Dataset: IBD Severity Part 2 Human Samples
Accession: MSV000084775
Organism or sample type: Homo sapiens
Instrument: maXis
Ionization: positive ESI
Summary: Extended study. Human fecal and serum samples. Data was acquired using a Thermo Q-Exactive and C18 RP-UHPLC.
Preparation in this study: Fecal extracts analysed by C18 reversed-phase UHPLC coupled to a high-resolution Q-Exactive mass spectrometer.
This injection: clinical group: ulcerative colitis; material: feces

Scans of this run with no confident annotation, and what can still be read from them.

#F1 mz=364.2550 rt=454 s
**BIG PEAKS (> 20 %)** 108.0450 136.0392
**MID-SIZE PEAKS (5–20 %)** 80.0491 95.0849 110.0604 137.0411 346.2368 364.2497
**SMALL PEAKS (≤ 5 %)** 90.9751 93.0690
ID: Likely 2-hydroxy-5-(tetradecanoylamino)benzoic acid, CCCCCCCCCCCCCC(=O)Nc1ccc(O)c(C(=O)O)c1 or a close isomer (C21H33NO4, [M+H]+). Class: Benzene and substituted derivatives.
Ranked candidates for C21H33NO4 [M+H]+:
77% 2-hydroxy-5-(tetradecanoylamino)benzoic acid, CCCCCCCCCCCCCC(=O)Nc1ccc(O)c(C(=O)O)c1
23% something else

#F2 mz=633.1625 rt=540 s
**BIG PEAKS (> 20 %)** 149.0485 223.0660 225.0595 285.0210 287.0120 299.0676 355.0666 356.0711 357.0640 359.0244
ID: Likely siloxane background ion. This scan alone may not settle the call.

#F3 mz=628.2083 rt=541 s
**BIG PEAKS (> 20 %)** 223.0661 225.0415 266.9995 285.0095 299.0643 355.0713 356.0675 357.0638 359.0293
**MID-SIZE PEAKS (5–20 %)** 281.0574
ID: Likely siloxane background ion.

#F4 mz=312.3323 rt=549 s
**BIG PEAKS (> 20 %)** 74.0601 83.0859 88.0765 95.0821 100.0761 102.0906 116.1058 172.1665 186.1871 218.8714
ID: Assigned ions: 116.1058 C6H14NO+, 102.0906 C5H12NO+, 100.0761 C5H10NO+, 88.0765 C4H10NO+, 83.0859 C6H11+, 74.0601 C3H8NO+. Likely formula C20H41NO ([M+H]+, ion C20H42NO+).

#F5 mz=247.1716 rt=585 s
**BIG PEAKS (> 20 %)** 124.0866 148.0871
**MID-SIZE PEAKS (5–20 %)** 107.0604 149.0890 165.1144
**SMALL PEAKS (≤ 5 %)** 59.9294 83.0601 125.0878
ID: Tentative composition C16H23O2+.

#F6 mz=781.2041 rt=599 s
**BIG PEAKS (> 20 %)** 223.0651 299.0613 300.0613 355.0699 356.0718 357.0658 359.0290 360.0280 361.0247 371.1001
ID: Likely siloxane background ion. This scan alone may not settle the call.

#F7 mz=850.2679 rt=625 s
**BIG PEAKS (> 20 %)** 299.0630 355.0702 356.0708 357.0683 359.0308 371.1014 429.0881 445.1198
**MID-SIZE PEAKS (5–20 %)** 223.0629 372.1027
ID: Likely siloxane background ion.

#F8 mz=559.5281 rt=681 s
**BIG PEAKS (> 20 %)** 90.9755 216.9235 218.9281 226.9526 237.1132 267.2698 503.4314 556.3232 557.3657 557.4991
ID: Likely inorganic or metal-containing ion. This scan alone may not settle the call.
